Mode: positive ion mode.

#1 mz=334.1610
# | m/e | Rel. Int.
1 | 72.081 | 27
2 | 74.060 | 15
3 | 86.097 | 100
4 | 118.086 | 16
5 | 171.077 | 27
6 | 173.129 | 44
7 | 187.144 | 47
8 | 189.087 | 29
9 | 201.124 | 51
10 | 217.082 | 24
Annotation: Likely formula C13H23N3O7 ([M+H]+, ion C13H24N3O7+). RT = 0.5 min.
Candidates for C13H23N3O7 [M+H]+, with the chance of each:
0.11 Ser-Leu-Asp, CC(C)CC(NC(=O)C(N)CO)C(=O)NC(CC(=O)O)C(=O)O
0.03 Ser-Ile-Asp, CCC(C)C(NC(=O)C(N)CO)C(=O)NC(CC(=O)O)C(=O)O
0.86 other
Peak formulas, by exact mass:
m/z 72.081 C4H10N+
m/z 74.060 C3H8NO+
m/z 86.097 C5H12N+
m/z 118.086 C5H12NO2+
m/z 171.077 C7H11N2O3+
m/z 173.129 C8H17N2O2+
m/z 187.144 C9H19N2O2+
m/z 189.087 C7H13N2O4+
m/z 201.124 C9H17N2O3+
m/z 217.082 C8H13N2O5+

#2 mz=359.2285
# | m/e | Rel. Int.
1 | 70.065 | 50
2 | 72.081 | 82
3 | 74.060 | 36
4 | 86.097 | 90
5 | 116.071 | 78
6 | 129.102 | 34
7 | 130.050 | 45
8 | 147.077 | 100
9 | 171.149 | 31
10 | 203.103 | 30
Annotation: [M+H]+ of C16H30N4O5; a weak lead is Leu-Val-Gln, CC(C)CC(N)C(=O)NC(C(=O)NC(CCC(N)=O)C(=O)O)C(C)C or something close to it. RT = 0.5 min.
Peak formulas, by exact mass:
m/z 70.065 C4H8N+
m/z 72.081 C4H10N+
m/z 74.060 C3H8NO+
m/z 86.097 C5H12N+
m/z 116.071 C5H10NO2+
m/z 129.102 C6H13N2O+
m/z 130.050 C5H8NO3+
m/z 147.077 C5H11N2O3+
m/z 171.149 C9H19N2O+
m/z 203.103 C8H15N2O4+

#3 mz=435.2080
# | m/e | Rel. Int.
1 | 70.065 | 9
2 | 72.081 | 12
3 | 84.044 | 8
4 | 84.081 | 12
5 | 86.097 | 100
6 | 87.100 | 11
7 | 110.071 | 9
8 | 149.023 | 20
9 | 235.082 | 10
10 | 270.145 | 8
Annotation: By mass alone: 110.071 C5H8N3+, 86.097 C5H12N+, 84.081 C5H10N+, 84.044 C4H6NO+, 72.081 C4H10N+, 70.065 C4H8N+. Formula candidates: C17H31N4O9+ (score 0.09, explains 71%). RT = 0.7 min

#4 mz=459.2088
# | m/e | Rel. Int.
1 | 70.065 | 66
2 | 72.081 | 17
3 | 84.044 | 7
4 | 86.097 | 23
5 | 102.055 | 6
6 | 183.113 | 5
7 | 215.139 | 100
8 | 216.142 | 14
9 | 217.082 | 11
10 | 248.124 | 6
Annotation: Likely formula C19H30N4O9 ([M+H]+, ion C19H31N4O9+). RT = 0.7 min.
Candidates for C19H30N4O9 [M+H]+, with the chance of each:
0.12 CC(C)C(NC(=O)C1CCCN1C(=O)C(CCC(=O)O)NC(=O)C(N)CC(=O)O)C(=O)O (in silico)
0.05 CC(C)C(NC(=O)C1CCCN1C(=O)C(CC(=O)O)NC(=O)C(N)CCC(=O)O)C(=O)O (in silico)
0.83 other
Peak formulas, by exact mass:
m/z 70.065 C4H8N+
m/z 72.081 C4H10N+
m/z 84.044 C4H6NO+
m/z 86.097 C5H12N+
m/z 102.055 C4H8NO2+
m/z 183.113 C9H15N2O2+
m/z 215.139 C10H19N2O3+
m/z 217.082 C8H13N2O5+
m/z 248.124 C9H18N3O5+

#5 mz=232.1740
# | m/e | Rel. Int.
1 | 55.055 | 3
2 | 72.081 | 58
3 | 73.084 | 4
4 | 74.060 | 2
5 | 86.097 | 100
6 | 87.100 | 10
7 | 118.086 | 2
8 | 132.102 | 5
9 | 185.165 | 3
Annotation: [M+H]+ of C11H22N2O3; a weak lead is ValylIsoleucine, CCC(C)C(NC(=O)C(N)C(C)C)C(=O)O or something close to it. The selected precursor is its M+1 isotope peak. RT = 0.9 min

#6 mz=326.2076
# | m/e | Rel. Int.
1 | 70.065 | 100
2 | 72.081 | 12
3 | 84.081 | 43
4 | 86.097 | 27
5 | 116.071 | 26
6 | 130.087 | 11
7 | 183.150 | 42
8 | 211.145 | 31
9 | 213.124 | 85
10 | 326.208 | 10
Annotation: [M+H]+ of C16H27N3O4; a weak lead is Ile-Pro-Pro, CCC(C)C(N)C(=O)N1CCCC1C(=O)N1CCCC1C(=O)O or something close to it. RT = 0.9 min.
Candidates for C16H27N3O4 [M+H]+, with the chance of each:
0.55 Ile-Pro-Pro, CCC(C)C(N)C(=O)N1CCCC1C(=O)N1CCCC1C(=O)O
0.13 Leu-Pro-Pro, CC(C)CC(N)C(=O)N1CCCC1C(=O)N1CCCC1C(=O)O
0.32 other
Peak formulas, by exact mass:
m/z 70.065 C4H8N+
m/z 72.081 C4H10N+
m/z 84.081 C5H10N+
m/z 86.097 C5H12N+
m/z 116.071 C5H10NO2+
m/z 130.087 C6H12NO2+
m/z 183.150 C10H19N2O+
m/z 211.145 C11H19N2O2+
m/z 213.124 C10H17N2O3+
m/z 326.208 C16H28N3O4+ precursor

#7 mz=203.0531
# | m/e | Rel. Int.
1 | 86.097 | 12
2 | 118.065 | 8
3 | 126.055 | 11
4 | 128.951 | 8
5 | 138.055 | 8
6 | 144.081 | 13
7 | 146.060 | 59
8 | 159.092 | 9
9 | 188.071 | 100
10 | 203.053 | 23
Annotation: Reads as calcium adduct ion (CaC6H15N2OS+). RT = 1.3 min

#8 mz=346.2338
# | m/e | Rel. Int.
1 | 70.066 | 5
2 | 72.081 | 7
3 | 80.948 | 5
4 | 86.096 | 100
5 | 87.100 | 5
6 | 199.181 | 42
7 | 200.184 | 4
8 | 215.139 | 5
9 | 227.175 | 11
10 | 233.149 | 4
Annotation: [M+H]+ of C16H31N3O5; a weak lead is Leu-Leu-Thr, CC(C)CC(N)C(=O)NC(CC(C)C)C(=O)NC(C(=O)O)C(C)O or something close to it. Class: Polypeptides. RT = 1.6 min.
Peak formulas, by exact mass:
m/z 70.066 C4H8N+
m/z 72.081 C4H10N+
m/z 86.096 C5H12N+
m/z 199.181 C11H23N2O+
m/z 215.139 C10H19N2O3+
m/z 227.175 C12H23N2O2+
m/z 233.149 C10H21N2O4+

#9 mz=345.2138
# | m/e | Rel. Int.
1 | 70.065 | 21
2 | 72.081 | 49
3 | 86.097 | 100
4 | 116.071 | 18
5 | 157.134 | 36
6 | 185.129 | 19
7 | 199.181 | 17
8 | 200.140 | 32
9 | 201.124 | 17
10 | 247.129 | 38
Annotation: Likely formula C15H28N4O5 ([M+H]+, ion C15H29N4O5+). RT = 2.0 min.
Peak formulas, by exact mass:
m/z 70.065 C4H8N+
m/z 72.081 C4H10N+
m/z 86.097 C5H12N+
m/z 116.071 C5H10NO2+
m/z 157.134 C8H17N2O+
m/z 185.129 C9H17N2O2+
m/z 199.181 C11H23N2O+
m/z 200.140 C9H18N3O2+
m/z 201.124 C9H17N2O3+
m/z 247.129 C10H19N2O5+

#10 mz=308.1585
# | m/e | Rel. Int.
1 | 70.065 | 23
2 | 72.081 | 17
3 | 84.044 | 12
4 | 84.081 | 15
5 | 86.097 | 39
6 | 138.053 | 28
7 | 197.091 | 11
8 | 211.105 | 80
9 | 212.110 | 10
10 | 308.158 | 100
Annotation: Likely formula C13H23N3O4 ([M+Na]+, ion C13H23N3NaO4+). RT = 2.0 min.
Peak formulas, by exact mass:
m/z 70.065 C4H8N+
m/z 72.081 C4H10N+
m/z 84.044 C4H6NO+
m/z 84.081 C5H10N+
m/z 86.097 C5H12N+
m/z 138.053 C5H9NNaO2+
m/z 197.091 C7H14N2NaO3+
m/z 211.105 C8H16N2NaO3+
m/z 308.158 C13H23N3NaO4+ precursor

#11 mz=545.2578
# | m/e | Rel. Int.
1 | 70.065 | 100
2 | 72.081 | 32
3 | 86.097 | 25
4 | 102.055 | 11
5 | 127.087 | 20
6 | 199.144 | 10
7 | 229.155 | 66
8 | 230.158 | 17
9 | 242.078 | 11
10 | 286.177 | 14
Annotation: Ion formula probably C22H37N6O10+. RT = 2.1 min.
Peak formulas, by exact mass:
m/z 70.065 C4H8N+
m/z 72.081 C4H10N+
m/z 86.097 C5H12N+
m/z 102.055 C4H8NO2+
m/z 127.087 C6H11N2O+
m/z 199.144 C10H19N2O2+
m/z 229.155 C11H21N2O3+
m/z 242.078 C9H12N3O5+
m/z 286.177 C13H24N3O4+

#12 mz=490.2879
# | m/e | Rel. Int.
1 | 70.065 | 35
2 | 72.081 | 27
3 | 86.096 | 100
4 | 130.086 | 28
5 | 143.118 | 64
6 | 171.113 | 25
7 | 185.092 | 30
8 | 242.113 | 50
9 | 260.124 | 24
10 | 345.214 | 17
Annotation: Likely formula C21H39N5O8 ([M+H]+, ion C21H40N5O8+). RT = 2.2 min.
Peak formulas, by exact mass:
m/z 70.065 C4H8N+
m/z 72.081 C4H10N+
m/z 86.096 C5H12N+
m/z 130.086 C6H12NO2+
m/z 143.118 C7H15N2O+
m/z 171.113 C8H15N2O2+
m/z 185.092 C8H13N2O3+
m/z 242.113 C10H16N3O4+
m/z 260.124 C10H18N3O5+
m/z 345.214 C15H29N4O5+

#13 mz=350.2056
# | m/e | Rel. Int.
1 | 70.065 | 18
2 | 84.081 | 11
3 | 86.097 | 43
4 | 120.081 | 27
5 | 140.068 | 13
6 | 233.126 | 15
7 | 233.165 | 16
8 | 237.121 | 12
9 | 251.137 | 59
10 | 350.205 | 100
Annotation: Likely formula C16H29N3O4 ([M+Na]+, ion C16H29N3NaO4+). This ion alone may not settle the call. RT = 2.3 min.
Peak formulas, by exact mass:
m/z 70.065 C4H8N+
m/z 84.081 C5H10N+
m/z 86.097 C5H12N+
m/z 120.081 C8H10N+
m/z 140.068 C5H11NNaO2+
m/z 233.126 C11H18N2NaO2+
m/z 233.165 C14H21N2O+
m/z 237.121 C10H18N2NaO3+
m/z 251.137 C11H20N2NaO3+
m/z 350.205 C16H29N3NaO4+ precursor

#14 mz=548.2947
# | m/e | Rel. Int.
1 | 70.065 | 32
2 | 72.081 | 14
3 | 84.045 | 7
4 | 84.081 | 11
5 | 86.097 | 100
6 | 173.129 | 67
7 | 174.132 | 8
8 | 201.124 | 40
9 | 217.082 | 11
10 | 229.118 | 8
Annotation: Ion formula probably C23H42N5O10+. A better scan would help confirm this. RT = 2.4 min.
Peak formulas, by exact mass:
m/z 70.065 C4H8N+
m/z 72.081 C4H10N+
m/z 84.045 C4H6NO+
m/z 84.081 C5H10N+
m/z 86.097 C5H12N+
m/z 173.129 C8H17N2O2+
m/z 201.124 C9H17N2O3+
m/z 217.082 C8H13N2O5+
m/z 229.118 C10H17N2O4+

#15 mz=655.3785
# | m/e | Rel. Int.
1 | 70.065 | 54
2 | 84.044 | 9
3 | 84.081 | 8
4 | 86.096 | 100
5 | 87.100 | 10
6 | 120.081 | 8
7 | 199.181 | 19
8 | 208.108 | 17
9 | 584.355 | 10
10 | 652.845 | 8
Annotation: By mass alone: 120.081 C8H10N+, 86.096 C5H12N+, 84.081 C5H10N+, 84.044 C4H6NO+, 70.065 C4H8N+. RT = 2.5 min

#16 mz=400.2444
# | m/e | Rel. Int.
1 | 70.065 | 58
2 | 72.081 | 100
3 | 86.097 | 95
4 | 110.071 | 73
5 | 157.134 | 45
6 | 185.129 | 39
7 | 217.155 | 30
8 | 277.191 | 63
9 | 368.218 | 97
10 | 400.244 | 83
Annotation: Ion formula probably C19H34N3O6+. RT = 2.5 min.
Peak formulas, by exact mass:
m/z 70.065 C4H8N+
m/z 72.081 C4H10N+
m/z 86.097 C5H12N+
m/z 110.071 C5H8N3+
m/z 157.134 C8H17N2O+
m/z 185.129 C9H17N2O2+
m/z 217.155 C10H21N2O3+
m/z 277.191 C16H25N2O2+
m/z 368.218 C18H30N3O5+
m/z 400.244 C19H34N3O6+ precursor

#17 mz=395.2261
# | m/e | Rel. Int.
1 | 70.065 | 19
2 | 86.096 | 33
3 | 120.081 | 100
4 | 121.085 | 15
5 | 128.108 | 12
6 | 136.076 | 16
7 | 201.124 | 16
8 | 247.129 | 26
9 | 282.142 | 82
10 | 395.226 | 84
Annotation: Likely formula C17H32N4O5 ([M+Na]+, ion C17H32N4NaO5+). A better scan would help confirm this. RT = 2.6 min.
Peak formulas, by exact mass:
m/z 70.065 C4H8N+
m/z 86.096 C5H12N+
m/z 120.081 C8H10N+
m/z 128.108 C7H14NO+
m/z 136.076 C8H10NO+
m/z 247.129 C10H19N2O5+
m/z 282.142 C11H21N3NaO4+
m/z 395.226 C17H32N4NaO5+ precursor

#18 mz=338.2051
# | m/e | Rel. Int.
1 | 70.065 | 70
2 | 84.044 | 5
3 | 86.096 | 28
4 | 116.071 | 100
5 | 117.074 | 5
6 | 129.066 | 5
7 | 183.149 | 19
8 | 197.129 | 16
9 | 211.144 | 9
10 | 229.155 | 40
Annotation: By mass alone: 129.066 C5H9N2O2+, 116.071 C5H10NO2+, 86.096 C5H12N+, 70.065 C4H8N+. RT = 2.6 min

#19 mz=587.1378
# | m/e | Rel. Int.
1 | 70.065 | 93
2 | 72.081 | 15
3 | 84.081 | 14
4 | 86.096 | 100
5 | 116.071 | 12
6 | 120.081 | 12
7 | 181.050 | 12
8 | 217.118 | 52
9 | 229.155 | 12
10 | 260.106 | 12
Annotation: By mass alone: 120.081 C8H10N+, 116.071 C5H10NO2+, 86.096 C5H12N+, 84.081 C5H10N+, 72.081 C4H10N+, 70.065 C4H8N+. RT = 2.6 min

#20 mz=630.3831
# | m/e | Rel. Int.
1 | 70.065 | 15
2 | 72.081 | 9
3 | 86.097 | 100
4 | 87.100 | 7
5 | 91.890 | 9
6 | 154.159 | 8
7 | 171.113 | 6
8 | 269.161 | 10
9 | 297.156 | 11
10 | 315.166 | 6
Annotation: Ion formula probably C28H52N7O9+. This spectrum alone may not be enough to confirm it. RT = 2.7 min.
Peak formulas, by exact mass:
m/z 70.065 C4H8N+
m/z 72.081 C4H10N+
m/z 86.097 C5H12N+
m/z 154.159 C10H20N+
m/z 171.113 C8H15N2O2+
m/z 269.161 C12H21N4O3+

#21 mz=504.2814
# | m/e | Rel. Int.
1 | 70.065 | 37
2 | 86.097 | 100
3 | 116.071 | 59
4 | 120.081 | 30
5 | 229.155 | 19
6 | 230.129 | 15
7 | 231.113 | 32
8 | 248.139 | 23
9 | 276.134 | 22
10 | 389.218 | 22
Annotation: Likely formula C25H37N5O6 ([M+H]+, ion C25H38N5O6+). RT = 2.8 min.
Candidates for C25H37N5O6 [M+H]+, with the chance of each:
0.06 CC(C)CC(NC(=O)C(Cc1ccccc1)NC(=O)C(N)CCC(N)=O)C(=O)N1CCCC1C(=O)O (in silico)
0.04 CCC(C)C(NC(=O)C(Cc1ccccc1)NC(=O)C(N)CCC(N)=O)C(=O)N1CCCC1C(=O)O (in silico)
0.90 other
Peak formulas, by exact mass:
m/z 70.065 C4H8N+
m/z 86.097 C5H12N+
m/z 116.071 C5H10NO2+
m/z 120.081 C8H10N+
m/z 229.155 C11H21N2O3+
m/z 230.129 C13H16N3O+
m/z 231.113 C13H15N2O2+
m/z 248.139 C13H18N3O2+
m/z 276.134 C14H18N3O3+
m/z 389.218 C20H29N4O4+

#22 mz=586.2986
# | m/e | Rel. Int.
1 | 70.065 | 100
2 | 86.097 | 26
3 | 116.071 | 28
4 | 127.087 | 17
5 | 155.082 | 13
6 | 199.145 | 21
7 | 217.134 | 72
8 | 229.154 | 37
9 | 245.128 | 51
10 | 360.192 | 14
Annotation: Ion formula probably C28H40N7O7+. RT = 3.0 min.
Peak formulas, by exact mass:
m/z 70.065 C4H8N+
m/z 86.097 C5H12N+
m/z 116.071 C5H10NO2+
m/z 127.087 C6H11N2O+
m/z 155.082 C7H11N2O2+
m/z 199.145 C10H19N2O2+
m/z 217.134 C13H17N2O+
m/z 229.154 C11H21N2O3+
m/z 245.128 C14H17N2O2+

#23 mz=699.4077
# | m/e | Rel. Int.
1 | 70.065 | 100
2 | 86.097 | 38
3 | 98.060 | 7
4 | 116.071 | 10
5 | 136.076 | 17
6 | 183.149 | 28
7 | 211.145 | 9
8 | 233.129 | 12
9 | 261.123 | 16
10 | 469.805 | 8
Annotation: Likely formula C36H54N6O8 ([M+H]+, ion C36H55N6O8+). RT = 3.0 min.
Peak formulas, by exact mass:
m/z 70.065 C4H8N+
m/z 86.097 C5H12N+
m/z 98.060 C5H8NO+
m/z 116.071 C5H10NO2+
m/z 136.076 C8H10NO+
m/z 183.149 C10H19N2O+
m/z 211.145 C11H19N2O2+
m/z 233.129 C13H17N2O2+
m/z 261.123 C14H17N2O3+

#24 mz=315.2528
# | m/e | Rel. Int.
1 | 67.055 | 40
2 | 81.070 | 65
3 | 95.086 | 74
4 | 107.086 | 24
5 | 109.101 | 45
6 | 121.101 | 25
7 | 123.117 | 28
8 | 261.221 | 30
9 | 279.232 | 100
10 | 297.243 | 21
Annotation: A weak lead: FA 18:1;O2, C18H34O4, [M+H]+. RT = 3.8 min.
Peak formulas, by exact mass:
m/z 67.055 C5H7+
m/z 81.070 C6H9+
m/z 95.086 C7H11+
m/z 107.086 C8H11+
m/z 109.101 C8H13+
m/z 121.101 C9H13+
m/z 123.117 C9H15+
m/z 261.221 C18H29O+
m/z 279.232 C18H31O2+
m/z 297.243 C18H33O3+

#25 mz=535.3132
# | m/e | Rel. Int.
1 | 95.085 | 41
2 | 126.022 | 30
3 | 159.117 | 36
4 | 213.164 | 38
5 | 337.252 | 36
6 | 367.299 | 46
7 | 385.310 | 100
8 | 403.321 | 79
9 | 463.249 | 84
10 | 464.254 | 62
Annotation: By mass alone: 159.117 C12H15+, 95.085 C7H11+. Formula candidates: C27H43N4O7+ (score 0.13, explains 96%). RT = 3.9 min

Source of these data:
Source: Mus musculus
MS platform: Q Exactive
Run details: material: feces
Project: Mono-Colonized GF Reporter Mice
